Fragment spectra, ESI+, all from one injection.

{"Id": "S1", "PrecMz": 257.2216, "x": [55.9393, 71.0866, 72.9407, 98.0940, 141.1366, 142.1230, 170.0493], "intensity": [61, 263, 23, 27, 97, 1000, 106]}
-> Ion formula probably C14H29N2O2+. Retention time: 20.3 min.
Possible structures for C14H28N2O2 [M+H]+ (probability): N-[2-(hexanoylamino)ethyl]hexanamide, CCCCCC(=O)NCCNC(=O)CCCCC, p=42%; not listed, p=58%
Fragment ions: 71.0866 = C5H11+ (C9H18N2O2 lost); 142.1230 = C8H16NO+ (C6H13NO lost)

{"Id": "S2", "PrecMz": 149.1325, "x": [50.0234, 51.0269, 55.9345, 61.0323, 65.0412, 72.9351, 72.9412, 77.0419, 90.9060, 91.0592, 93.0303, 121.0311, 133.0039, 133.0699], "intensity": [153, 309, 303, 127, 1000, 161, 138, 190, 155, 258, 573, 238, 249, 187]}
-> Ion formula probably C11H17+. The call may need more than this one scan. Much of the strong signal is not assigned to this ion. Retention time: 20.4 min.

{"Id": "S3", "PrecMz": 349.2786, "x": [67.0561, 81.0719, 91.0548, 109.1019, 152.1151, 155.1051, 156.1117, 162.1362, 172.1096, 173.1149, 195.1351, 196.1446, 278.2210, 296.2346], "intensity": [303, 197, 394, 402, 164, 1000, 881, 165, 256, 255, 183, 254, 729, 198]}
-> By mass alone: 109.1019 C8H13+, 91.0548 C7H7+. Commonly read as 91.0548 (benzyl or tropylium), though other structures fit. Retention time: 20.5 min.

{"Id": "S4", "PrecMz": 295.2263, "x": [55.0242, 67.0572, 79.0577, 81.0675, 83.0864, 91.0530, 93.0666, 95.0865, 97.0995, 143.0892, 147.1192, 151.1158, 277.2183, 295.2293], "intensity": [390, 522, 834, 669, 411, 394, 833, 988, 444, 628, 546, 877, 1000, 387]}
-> The ion is C18H31O3+. Much of the strong signal is not assigned to this ion. Retention time: 20.6 min.

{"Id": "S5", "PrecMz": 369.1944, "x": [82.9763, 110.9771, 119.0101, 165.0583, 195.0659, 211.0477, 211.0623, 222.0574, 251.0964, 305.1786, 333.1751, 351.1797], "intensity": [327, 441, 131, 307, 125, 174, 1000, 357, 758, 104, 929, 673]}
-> Precursor loses 2 H2O to 333.1751, CH2O2 + H2O to 305.1786. Retention time: 20.6 min.

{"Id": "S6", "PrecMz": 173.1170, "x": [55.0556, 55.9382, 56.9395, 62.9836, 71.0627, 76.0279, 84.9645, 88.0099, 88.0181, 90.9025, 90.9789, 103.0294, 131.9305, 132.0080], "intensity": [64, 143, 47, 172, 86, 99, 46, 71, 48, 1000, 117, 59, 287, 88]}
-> Ion formula probably C9H17O3+. Another ion of the same compound would help confirm this. Much of the strong signal is not assigned to this ion. Retention time: 20.6 min.

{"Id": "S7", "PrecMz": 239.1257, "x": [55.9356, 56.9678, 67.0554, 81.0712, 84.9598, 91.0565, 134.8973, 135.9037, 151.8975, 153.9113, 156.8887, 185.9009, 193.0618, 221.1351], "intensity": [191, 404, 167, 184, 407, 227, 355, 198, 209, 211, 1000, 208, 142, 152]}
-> Ion formula probably C11H20NaO4+. Another ion of the same compound would help confirm this. Much of the strong signal is not assigned to this ion. Retention time: 20.8 min.

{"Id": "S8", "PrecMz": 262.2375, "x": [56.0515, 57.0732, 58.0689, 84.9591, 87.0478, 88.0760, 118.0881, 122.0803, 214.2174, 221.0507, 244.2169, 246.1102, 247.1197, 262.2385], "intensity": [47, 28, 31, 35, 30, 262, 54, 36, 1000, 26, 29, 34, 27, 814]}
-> Likely formula C14H31NO3 ([M+H]+, ion C14H32NO3+). This scan alone may not settle the call. Retention time: 20.9 min.
Possible structures for C14H31NO3 [M+H]+ (probability): N,N-bis(2-hydroxyethyl)decan-1-amine oxide, CCCCCCCCCC[N+]([O-])(CCO)CCO, p=31%; not listed, p=69%
Fragment ions: 88.0760 = C4H10NO+ (C10H22O2 lost); 214.2174 = C13H28NO+ (CH4O2 lost); 262.2385 = C14H32NO3+ precursor

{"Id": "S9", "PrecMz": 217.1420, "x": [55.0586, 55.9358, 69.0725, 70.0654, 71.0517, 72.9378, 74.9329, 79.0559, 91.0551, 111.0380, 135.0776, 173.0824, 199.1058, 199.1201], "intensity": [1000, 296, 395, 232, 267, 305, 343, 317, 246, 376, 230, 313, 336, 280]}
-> By mass alone: 70.0654 C4H8N+. Commonly read as 70.0654 (proline immonium), though other structures fit. Retention time: 21.0 min.

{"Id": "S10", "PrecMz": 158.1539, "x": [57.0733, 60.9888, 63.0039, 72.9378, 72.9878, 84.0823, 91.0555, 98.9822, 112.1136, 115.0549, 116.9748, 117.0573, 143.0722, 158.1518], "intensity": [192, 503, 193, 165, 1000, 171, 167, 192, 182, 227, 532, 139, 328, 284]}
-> Ion formula probably C9H20NO+. This scan alone may not settle the call. Much of the strong signal is not assigned to this ion. Retention time: 21.1 min.

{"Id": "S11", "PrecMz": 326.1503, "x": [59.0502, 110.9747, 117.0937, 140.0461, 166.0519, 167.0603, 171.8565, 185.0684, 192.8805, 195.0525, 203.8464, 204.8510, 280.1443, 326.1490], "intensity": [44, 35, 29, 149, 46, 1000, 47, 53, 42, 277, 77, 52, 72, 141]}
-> Candidate ion formulas, none certain: C18H20N3O3+, score 0.46. Retention time: 21.1 min.

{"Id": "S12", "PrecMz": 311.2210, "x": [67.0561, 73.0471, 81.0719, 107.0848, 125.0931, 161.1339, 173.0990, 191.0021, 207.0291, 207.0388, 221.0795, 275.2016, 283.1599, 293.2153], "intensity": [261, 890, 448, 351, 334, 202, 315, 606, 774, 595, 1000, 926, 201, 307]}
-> Ion formula probably C18H31O4+. Much of the strong signal is not assigned to this ion. Retention time: 21.3 min.

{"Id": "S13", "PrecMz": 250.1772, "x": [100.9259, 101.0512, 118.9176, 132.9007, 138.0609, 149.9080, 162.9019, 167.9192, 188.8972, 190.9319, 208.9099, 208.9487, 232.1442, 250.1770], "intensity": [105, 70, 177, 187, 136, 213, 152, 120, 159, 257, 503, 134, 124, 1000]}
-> The ion is C13H25NNaO2+. Another ion of the same compound would help confirm this. Much of the strong signal is not assigned to this ion. Retention time: 21.5 min.

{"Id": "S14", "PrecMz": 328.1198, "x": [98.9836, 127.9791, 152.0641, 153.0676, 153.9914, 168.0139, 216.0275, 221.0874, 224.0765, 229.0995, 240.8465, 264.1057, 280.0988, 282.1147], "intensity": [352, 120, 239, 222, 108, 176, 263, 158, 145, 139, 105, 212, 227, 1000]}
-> Precursor loses CH2O2 to 282.1147, CH2O2 + H2O to 264.1057. Retention time: 21.8 min.

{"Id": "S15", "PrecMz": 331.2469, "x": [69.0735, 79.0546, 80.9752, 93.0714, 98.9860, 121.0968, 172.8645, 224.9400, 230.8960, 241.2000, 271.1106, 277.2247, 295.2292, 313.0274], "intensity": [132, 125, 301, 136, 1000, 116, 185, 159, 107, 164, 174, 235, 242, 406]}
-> Ion formula probably C18H35O5+. This scan alone may not settle the call. Much of the strong signal is not assigned to this ion. Retention time: 21.9 min.

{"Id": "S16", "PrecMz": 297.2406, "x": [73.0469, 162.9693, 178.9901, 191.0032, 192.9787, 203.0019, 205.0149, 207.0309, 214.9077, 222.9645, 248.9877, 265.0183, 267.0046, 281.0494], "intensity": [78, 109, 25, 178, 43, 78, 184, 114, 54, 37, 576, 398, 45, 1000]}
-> Ion formula probably C18H33O3+. This scan alone may not settle the call. Much of the strong signal is not assigned to this ion. Retention time: 21.9 min.

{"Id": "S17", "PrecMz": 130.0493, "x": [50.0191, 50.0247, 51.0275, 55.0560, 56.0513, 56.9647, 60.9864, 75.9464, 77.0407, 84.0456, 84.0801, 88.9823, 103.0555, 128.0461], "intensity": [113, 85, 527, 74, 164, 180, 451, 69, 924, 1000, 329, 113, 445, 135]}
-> The ion is C5H8NO3+. Retention time: 22.0 min.

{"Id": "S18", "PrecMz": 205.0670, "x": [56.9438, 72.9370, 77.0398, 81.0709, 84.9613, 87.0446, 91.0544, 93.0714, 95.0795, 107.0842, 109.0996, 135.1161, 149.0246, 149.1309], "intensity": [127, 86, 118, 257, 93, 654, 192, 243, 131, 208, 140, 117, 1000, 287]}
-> By mass alone: 91.0544 C7H7+. Commonly read as 91.0544 (benzyl or tropylium), though other structures fit. Retention time: 22.2 min.

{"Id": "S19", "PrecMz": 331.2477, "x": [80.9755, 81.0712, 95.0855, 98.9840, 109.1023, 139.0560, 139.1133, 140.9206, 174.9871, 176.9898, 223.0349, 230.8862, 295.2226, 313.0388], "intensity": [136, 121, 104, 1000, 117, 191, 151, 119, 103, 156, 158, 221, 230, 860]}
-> Ion formula probably C18H35O5+. Another ion of the same compound would help confirm this. Much of the strong signal is not assigned to this ion. Retention time: 22.3 min.

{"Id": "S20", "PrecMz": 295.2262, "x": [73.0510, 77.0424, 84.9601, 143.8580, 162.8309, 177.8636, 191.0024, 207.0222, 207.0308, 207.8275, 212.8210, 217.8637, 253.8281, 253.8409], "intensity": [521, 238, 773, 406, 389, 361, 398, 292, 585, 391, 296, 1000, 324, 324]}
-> Ion formula probably C18H31O3+. This scan alone may not settle the call. Much of the strong signal is not assigned to this ion. Retention time: 22.3 min.

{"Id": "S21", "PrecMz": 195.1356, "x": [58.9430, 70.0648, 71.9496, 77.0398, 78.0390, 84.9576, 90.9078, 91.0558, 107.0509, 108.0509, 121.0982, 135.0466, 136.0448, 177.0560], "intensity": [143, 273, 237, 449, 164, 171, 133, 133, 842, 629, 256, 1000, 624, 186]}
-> Unknown. Retention time: 22.5 min.

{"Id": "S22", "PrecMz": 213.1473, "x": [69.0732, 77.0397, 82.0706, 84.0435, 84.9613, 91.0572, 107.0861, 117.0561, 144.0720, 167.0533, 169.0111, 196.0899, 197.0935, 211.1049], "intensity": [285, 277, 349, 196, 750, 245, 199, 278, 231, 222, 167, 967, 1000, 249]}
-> Ion formula probably C12H21O3+. Another ion of the same compound would help confirm this. Much of the strong signal is not assigned to this ion. Retention time: 22.5 min.

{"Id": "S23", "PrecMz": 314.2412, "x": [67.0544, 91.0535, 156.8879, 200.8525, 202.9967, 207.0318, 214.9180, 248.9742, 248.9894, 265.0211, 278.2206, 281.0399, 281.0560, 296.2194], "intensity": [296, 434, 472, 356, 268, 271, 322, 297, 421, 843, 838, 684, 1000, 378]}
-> Precursor loses 2 H2O to 278.2206. By mass alone: 91.0535 C7H7+, 67.0544 C5H7+. Commonly read as 91.0535 (benzyl or tropylium), though other structures fit. Retention time: 22.6 min.

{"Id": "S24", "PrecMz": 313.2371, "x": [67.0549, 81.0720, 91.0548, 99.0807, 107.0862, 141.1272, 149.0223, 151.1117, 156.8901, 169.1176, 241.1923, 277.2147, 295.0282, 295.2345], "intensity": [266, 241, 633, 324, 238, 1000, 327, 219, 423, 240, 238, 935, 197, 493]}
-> Ion formula probably C18H33O4+. Retention time: 22.6 min.

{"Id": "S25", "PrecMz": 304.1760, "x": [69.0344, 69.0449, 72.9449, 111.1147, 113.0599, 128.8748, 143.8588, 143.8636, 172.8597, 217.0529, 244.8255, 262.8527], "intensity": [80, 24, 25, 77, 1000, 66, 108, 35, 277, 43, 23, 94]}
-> Ion formula probably C14H26NO6+. This scan alone may not settle the call. Retention time: 22.7 min.
Fragment ions: 69.0344 = C4H5O+; 113.0599 = C6H9O2+ (C8H17NO4 lost)

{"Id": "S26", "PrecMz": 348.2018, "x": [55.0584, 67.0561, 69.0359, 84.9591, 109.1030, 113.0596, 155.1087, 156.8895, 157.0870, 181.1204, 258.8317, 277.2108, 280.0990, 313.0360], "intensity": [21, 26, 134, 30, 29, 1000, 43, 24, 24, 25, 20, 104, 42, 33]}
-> Likely formula C16H26O7 ([M+NH4]+, ion C16H30NO7+). Retention time: 22.8 min.
Possible structures for C16H26O7 [M+NH4]+ (probability): Tetraethylene glycol dimethacrylate, C=C(C)C(=O)OCCOCCOCCOCCOC(=O)C(=C)C, p=48%; C=C(C)C(=O)OCCOC(=O)C(C)CC(CC)C(=O)OCCO, p=4%; not listed, p=48%
Fragment ions: 113.0596 = C6H9O2+

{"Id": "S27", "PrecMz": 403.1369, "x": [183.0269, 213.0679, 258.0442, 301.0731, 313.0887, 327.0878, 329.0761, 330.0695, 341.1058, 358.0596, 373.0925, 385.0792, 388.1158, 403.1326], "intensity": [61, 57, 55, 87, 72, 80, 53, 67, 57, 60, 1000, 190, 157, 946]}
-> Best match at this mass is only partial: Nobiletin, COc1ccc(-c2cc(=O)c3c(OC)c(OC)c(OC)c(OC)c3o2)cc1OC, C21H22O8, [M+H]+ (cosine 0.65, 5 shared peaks). Retention time: 23.0 min.

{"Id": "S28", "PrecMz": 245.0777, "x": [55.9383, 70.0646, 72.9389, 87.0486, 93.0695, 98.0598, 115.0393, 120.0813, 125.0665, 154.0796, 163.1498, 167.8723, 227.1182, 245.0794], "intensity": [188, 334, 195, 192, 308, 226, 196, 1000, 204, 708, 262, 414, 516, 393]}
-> By mass alone: 115.0393 C5H7O3+, 93.0695 C7H9+, 70.0646 C4H8N+. Commonly read as 70.0646 (proline immonium), though other structures fit. Retention time: 23.1 min.

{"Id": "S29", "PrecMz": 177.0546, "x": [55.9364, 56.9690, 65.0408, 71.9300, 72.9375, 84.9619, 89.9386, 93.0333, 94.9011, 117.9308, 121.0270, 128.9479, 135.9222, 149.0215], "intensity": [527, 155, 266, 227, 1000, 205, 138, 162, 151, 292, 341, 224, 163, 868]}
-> Ion formula probably C10H9O3+. Much of the strong signal is not assigned to this ion. Retention time: 23.1 min.

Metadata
Source given for the study: vinegar
Instrument: Agilent 5977B,  TripleTOF5600
Material: commercial vinegar
Dataset: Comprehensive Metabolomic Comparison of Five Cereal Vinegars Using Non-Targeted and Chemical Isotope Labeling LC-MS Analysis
